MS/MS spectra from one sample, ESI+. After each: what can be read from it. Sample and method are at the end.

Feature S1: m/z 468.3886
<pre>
89.060	1.000
90.063	0.046
133.086	0.581
134.089	0.042
177.112	0.122
283.175	0.438 [C12H27O7+]
284.178	0.060
</pre>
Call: C24H54NO7+; most likely C24H50O7 as [M+NH4]+. No structure assigned. Likely class: Organooxygen compounds. Elutes at 355 s.
Structure candidates for C24H50O7 [M+NH4]+, most likely first: Hexaethylene glycol monododecyl ether, CCCCCCCCCCCCOCCOCCOCCOCCOCCOCCO (0.38); CCCCCCCCCCC(C)OCCOCCOCCOCCOCCOCCO (in silico) (0.05); none of these (0.57)

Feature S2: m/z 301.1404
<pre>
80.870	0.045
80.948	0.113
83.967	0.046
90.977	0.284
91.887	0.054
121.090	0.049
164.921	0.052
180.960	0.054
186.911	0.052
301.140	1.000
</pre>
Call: Ion formula C16H22NaO4+; adduct and structure open. This scan alone may not settle the call. Elutes at 346 s.

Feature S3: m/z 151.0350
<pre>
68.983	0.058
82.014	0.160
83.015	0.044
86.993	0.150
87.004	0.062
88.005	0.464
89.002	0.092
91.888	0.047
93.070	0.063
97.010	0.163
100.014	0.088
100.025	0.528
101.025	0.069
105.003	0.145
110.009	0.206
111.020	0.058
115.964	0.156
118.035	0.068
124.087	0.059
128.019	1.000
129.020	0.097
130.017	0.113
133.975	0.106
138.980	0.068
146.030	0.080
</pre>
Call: Likely magnesium adduct ion: MgC5H7N2O2+. This scan alone may not settle the call. Elutes at 355 s.

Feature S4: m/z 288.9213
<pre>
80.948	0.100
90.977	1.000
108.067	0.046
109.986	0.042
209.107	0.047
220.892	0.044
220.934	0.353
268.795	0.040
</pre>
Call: Reads as inorganic or metal-containing ion. Elutes at 348 s.

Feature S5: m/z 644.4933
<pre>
87.045	0.059 [C4H7O2+]
89.060	1.000 [C4H9O2+]
90.977	0.049
133.086	0.705 [C6H13O3+]
177.112	0.132 [C8H17O4+]
226.952	0.052
</pre>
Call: Tentatively CCCCCCCCCCCCOCCOCCOCCOCCOCCOCCOCCOCCOCCOCCO or a related isomer (C32H66O11, [M+NH4]+). This scan alone may not settle the call. Elutes at 351 s.
Structure candidates for C32H66O11 [M+NH4]+, most likely first: CCCCCCCCCCCCOCCOCCOCCOCCOCCOCCOCCOCCOCCOCCO (0.61); none of these (0.39)

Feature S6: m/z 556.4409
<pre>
89.060	1.000 [C4H9O2+]
133.086	0.563 [C6H13O3+]
134.089	0.041
177.112	0.132 [C8H17O4+]
371.226	0.132
</pre>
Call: Likely Octaethylene glycol monododecyl ether, CCCCCCCCCCCCOCCOCCOCCOCCOCCOCCOCCOCCO or a close isomer (C28H58O9, [M+NH4]+). Likely class: Organooxygen compounds. Elutes at 353 s.
Structure candidates for C28H58O9 [M+NH4]+, most likely first: Octaethylene glycol monododecyl ether, CCCCCCCCCCCCOCCOCCOCCOCCOCCOCCOCCOCCO (0.74); none of these (0.26)

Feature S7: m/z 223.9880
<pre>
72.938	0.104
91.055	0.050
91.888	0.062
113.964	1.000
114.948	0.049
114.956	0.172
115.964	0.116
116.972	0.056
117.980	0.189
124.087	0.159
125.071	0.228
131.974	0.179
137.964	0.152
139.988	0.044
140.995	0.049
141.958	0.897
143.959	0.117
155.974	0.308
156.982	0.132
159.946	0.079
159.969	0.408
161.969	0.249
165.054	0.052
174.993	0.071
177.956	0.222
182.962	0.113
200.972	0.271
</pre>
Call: Reads as inorganic or metal-containing ion. Elutes at 353 s.

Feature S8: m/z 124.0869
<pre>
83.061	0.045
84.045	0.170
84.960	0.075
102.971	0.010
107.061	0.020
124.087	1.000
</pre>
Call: Tentative composition C6H10N3+. Elutes at 358 s.

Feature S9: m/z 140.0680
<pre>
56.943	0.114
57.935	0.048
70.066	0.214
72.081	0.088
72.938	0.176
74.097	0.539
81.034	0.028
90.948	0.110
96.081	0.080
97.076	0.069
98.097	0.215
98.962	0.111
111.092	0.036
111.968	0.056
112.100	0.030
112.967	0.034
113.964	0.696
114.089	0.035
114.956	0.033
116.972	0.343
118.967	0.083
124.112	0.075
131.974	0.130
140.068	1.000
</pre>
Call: No formula scored well. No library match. Elutes at 354 s.

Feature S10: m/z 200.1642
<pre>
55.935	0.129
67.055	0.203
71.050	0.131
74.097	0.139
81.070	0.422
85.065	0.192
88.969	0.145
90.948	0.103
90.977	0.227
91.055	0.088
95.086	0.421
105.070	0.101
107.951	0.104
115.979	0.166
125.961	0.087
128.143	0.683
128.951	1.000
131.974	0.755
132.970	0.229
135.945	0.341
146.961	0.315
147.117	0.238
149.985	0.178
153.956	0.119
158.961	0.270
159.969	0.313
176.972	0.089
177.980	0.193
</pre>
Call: Tentative composition C11H22NO2+. This scan alone may not settle the call. Much of the strong signal is not assigned to this ion. Elutes at 357 s.

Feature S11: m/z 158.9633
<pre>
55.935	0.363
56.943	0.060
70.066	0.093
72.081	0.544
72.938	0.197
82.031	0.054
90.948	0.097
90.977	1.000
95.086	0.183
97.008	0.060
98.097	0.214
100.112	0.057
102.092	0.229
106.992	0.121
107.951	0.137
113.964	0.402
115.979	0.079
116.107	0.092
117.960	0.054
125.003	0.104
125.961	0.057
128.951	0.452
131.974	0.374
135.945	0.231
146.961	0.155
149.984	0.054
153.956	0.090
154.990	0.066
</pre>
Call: Reads as inorganic or metal-containing ion. This scan alone may not settle the call. Elutes at 351 s.

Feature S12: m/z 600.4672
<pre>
87.044	0.054 [C4H7O2+]
89.060	1.000 [C4H9O2+]
90.063	0.050
133.086	0.653 [C6H13O3+]
177.112	0.113 [C8H17O4+]
415.253	0.096
</pre>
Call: Likely Polidocanol, CCCCCCCCCCCCOCCOCCOCCOCCOCCOCCOCCOCCOCCO or a close isomer (C30H62O10, [M+NH4]+). Likely class: Organooxygen compounds. Elutes at 352 s.
Structure candidates for C30H62O10 [M+NH4]+, most likely first: Polidocanol, CCCCCCCCCCCCOCCOCCOCCOCCOCCOCCOCCOCCOCCO (0.85); none of these (0.15)

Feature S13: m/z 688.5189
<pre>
74.016	0.043
87.044	0.071 [C4H7O2+]
89.060	1.000 [C4H9O2+]
90.063	0.071
112.135	0.043
133.086	0.666 [C6H13O3+]
177.112	0.120 [C8H17O4+]
187.176	0.054
263.112	0.053 [C11H19O7+]
362.200	0.052
419.415	0.045
447.808	0.056
648.792	0.050
</pre>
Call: C34H74NO12+; most likely C34H70O12 as [M+NH4]+. No structure assigned. Elutes at 350 s.
Structure candidates for C34H70O12 [M+NH4]+, most likely first: CCCCCCCCCCCCOCCOCCOCCOCCOCCOCCOCCOCCOCCOCCOCCO (0.36); CCCCCCCCCCC(C)OCCOCCOCCOCCOCCOCCOCCOCCOCCOCCOCCO (in silico) (0.04); none of these (0.60)

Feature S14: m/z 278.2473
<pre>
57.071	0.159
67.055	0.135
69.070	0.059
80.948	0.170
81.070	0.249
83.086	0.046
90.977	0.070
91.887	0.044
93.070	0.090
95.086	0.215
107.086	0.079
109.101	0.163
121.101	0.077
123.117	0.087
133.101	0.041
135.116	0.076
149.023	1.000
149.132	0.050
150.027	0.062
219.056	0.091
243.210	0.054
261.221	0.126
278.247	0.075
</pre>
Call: Tentative composition C18H32NO+. Much of the strong signal is not assigned to this ion. Elutes at 350 s.

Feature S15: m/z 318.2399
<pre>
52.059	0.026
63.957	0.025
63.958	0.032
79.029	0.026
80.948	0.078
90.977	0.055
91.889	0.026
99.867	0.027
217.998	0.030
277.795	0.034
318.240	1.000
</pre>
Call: Ion formula C18H33NNaO2+; adduct and structure open. Another ion of the same compound would help confirm this. Elutes at 346 s.

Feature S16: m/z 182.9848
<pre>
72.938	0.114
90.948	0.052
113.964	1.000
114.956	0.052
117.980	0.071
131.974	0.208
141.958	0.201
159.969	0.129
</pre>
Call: Reads as inorganic or metal-containing ion. Elutes at 347 s.

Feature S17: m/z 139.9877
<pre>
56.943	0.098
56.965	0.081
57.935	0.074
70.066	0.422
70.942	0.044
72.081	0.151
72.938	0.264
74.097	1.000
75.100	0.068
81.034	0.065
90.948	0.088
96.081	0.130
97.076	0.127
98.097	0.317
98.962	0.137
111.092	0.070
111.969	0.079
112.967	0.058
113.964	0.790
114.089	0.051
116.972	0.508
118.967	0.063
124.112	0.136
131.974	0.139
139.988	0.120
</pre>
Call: Reads as inorganic or metal-containing ion. This scan alone may not settle the call. Elutes at 347 s.

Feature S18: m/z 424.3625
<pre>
89.060	1.000
90.063	0.046
90.977	0.061
133.086	0.686
134.089	0.053
151.096	0.063 [C6H15O4+]
177.112	0.096
239.148	0.708 [C10H23O6+]
240.152	0.073
</pre>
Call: Likely Laureth-5, CCCCCCCCCCCCOCCOCCOCCOCCOCCO or a close isomer (C22H46O6, [M+NH4]+). Likely class: Organooxygen compounds. Elutes at 358 s.
Structure candidates for C22H46O6 [M+NH4]+, most likely first: Laureth-5, CCCCCCCCCCCCOCCOCCOCCOCCOCCO (0.49); CCCCCCCCCCC(C)OCCOCCOCCOCCOCCO (0.17); CCCCCCCCCC(CC)OCCOCCOCCOCCOCCO (0.09); CCCCCCCC(CCCC)OCCOCCOCCOCCOCCO (0.04); none of these (0.21)

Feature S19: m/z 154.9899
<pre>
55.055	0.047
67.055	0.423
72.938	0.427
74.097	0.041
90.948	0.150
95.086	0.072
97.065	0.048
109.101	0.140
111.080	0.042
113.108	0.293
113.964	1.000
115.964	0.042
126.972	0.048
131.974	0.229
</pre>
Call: Likely iron adduct ion: FeC4H7N2O+. Elutes at 348 s.

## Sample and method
Species: Homo sapiens
Mass spectrometer: Q Exactive
Study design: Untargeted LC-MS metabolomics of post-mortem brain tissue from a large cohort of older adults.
Sample metadata: material: brain tissue
Dataset: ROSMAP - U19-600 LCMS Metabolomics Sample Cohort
Keywords: brain
